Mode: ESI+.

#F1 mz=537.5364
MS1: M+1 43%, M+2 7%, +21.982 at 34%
++++ >60%: [282.2797 [C18H36NO+]]
+++ 25-60%: [299.3061 [C18H39N2O+],281.2956 [C18H37N2+]]
++ 5-25%: [300.0628,299.0623]
+ <5%: [223.0641,167.0559,149.0455,97.0077,91.0580]
Tentative composition C34H69N2O2+. The call may need more than this one scan. Estimated probability 0.82. Retention 32.2 min. CE 27.5.
Chance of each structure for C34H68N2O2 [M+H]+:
  N-[2-(hexadecanoylamino)ethyl]hexadecanamide, CCCCCCCCCCCCCCCC(=O)NCCNC(=O)CCCCCCCCCCCCCCC, p=48%
  not listed, p=52%

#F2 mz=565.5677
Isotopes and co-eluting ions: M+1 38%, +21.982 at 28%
++++ >60%: [310.3109 [C20H40NO+],282.2795 [C18H36NO+]]
+++ 25-60%: [281.2958 [C18H37N2+]]
++ 5-25%: [327.3373 [C20H43N2O+],309.3270 [C20H41N2+],299.3063 [C18H39N2O+],105.0705 [C8H9+],97.0069]
+ <5%: [218.9201,216.9235]
[M+H]+ of C36H72N2O2; probably N-[2-(hexadecanoylamino)ethyl]octadecanamide, CCCCCCCCCCCCCCCCCC(=O)NCCNC(=O)CCCCCCCCCCCCCCC or a near isomer. Estimated probability 0.72. Retention 32.1 min. CE 27.5.
Chance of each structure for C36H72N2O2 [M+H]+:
  N-[2-(hexadecanoylamino)ethyl]octadecanamide, CCCCCCCCCCCCCCCCCC(=O)NCCNC(=O)CCCCCCCCCCCCCCC, p=72%
  not listed, p=28%

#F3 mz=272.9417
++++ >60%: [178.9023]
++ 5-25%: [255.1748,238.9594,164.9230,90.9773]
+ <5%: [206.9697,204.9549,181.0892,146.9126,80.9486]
Likely inorganic or metal-containing ion. Estimated probability 0.80. The spectrum may be mixed. Retention 32.1 min. CE 27.5.

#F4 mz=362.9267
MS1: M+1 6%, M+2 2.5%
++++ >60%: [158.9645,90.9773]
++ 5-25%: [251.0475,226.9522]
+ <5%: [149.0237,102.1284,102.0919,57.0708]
Likely salt cluster ion: C5H5O10Na6+. Estimated probability 0.94. Retention 32.2 min. CE 27.5.

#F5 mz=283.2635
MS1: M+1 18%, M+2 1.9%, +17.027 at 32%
++++ >60%: [283.2636 [precursor],95.0862 [C7H11+]]
+++ 25-60%: [135.1172 [C10H15+],109.1017 [C8H13+],89.0604,83.0863 [C6H11+],81.0707 [C6H9+],69.0707 [C5H9+]]
++ 5-25%: [178.9023,133.0862]
C18H35O2+; most likely C18H34O2 as [M+H]+. No structure assigned. Estimated probability 0.78. Retention 32.2 min. CE 27.5.

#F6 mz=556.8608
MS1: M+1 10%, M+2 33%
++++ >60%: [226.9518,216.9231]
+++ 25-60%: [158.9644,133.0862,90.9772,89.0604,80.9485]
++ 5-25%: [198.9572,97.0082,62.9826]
Likely inorganic or metal-containing ion. Estimated probability 0.80. Retention 32.1 min. CE 27.5.

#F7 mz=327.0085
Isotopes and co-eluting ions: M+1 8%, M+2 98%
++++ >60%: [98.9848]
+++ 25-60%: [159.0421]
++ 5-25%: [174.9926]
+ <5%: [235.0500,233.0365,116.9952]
Tentative composition C9H19Cl3O4P+. Retention 32.1 min. CE 27.5.

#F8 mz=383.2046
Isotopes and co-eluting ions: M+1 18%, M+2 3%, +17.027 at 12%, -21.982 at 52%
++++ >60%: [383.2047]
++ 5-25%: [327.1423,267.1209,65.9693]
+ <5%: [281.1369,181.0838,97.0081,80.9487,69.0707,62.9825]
Composition C18H32NaO7+; not identified further. A better scan would help confirm this. Retention 32.2 min. CE 27.5.

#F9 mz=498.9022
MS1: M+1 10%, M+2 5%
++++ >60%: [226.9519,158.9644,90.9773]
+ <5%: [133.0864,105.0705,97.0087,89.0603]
Likely salt cluster ion: C7H3O10F6Na6+. Estimated probability 0.96. Retention 32.2 min. CE 27.5.

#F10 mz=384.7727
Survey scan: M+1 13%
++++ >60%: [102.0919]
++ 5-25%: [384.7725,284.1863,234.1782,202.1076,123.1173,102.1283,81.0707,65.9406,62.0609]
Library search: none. Formula: undetermined. By mass alone: 123.1173 C9H15+, 102.1283 C6H16N+, 102.0919 C5H12NO+, 81.0707 C6H9+, 62.0609 C2H8NO+. Retention 32.2 min. CE 27.5.

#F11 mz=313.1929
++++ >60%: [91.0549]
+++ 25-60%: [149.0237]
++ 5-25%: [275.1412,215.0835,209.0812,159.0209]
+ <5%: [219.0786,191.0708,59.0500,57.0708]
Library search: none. Formula candidates: C17H30O3P+ (73% of fragment height). By mass alone: 91.0549 C7H7+. Possible markers: 91.0549 (benzyl or tropylium). The spectrum may be mixed. Retention 32.2 min. CE 27.5.

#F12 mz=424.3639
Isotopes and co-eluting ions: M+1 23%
++++ >60%: [133.0863,89.0604]
+++ 25-60%: [239.1494 [C10H23O6+]]
++ 5-25%: [195.1236 [C8H19O5+],177.1127,151.0969 [C6H15O4+],149.1176 [C7H17O3+],97.0082,71.0864 [C5H11+],57.0707 [C4H9+]]
[M+NH4]+ of C22H46O6; probably Laureth-5, CCCCCCCCCCCCOCCOCCOCCOCCOCCO or a near isomer. Class: Organooxygen compounds. Estimated probability 0.76. Retention 32.2 min. CE 27.5.
Chance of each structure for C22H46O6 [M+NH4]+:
  Laureth-5, CCCCCCCCCCCCOCCOCCOCCOCCOCCO, p=48%
  CCCCCCCCCCC(C)OCCOCCOCCOCCOCCO, p=17%
  CCCCCCCCCC(CC)OCCOCCOCCOCCOCCO, p=9%
  CCCCCCCC(CCCC)OCCOCCOCCOCCOCCO, p=4%
  not listed, p=22%

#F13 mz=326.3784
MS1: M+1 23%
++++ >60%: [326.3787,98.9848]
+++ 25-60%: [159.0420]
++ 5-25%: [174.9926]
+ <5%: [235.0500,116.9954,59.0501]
Tentative composition C22H48N+. Some main peaks are unassigned, so the spectrum may be mixed. Retention 32.2 min. CE 27.5.

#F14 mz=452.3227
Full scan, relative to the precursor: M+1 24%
++++ >60%: [163.1332 [C8H19O3+ (piece *OCCOCCOCCCC)],133.0863 [C6H13O3+],89.0604 [C4H9O2+]]
+++ 25-60%: [239.1493 [C10H23O6+],155.0706 [C8H11O3+],145.1226 [C8H17O2+ (piece *CCOCCOCCCC)]]
++ 5-25%: [317.1962,217.1075 [C10H17O5+],157.0864 [C8H13O3+],149.1174 [C7H17O3+]]
[M+NH4]+ of C22H42O8, probably Bis[2-(2-butoxyethoxy)ethyl] hexandioate, CCCCOCCOCCOC(=O)CCCCC(=O)OCCOCCOCCCC. Estimated probability 0.72. Retention 32.1 min. CE 27.5.
Chance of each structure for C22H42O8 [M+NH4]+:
  Bis[2-(2-butoxyethoxy)ethyl] hexandioate, CCCCOCCOCCOC(=O)CCCCC(=O)OCCOCCOCCCC, p=72%
  not listed, p=28%

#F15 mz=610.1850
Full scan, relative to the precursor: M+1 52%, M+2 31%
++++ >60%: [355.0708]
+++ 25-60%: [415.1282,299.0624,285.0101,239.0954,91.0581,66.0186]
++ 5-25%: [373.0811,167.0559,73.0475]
Likely siloxane background ion. Estimated probability 0.95. Retention 32.2 min. CE 27.5.

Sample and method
Species: Homo sapiens
Mass spectrometer: Thermo Q Exactive Orbitrap
Material: Adipocyte spheroids
Method: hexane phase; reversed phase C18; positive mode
Strain: TERT-hWA
Extract: hexane phase
Treatment: adipogenic differentiation cocktail
Time: day 12
Data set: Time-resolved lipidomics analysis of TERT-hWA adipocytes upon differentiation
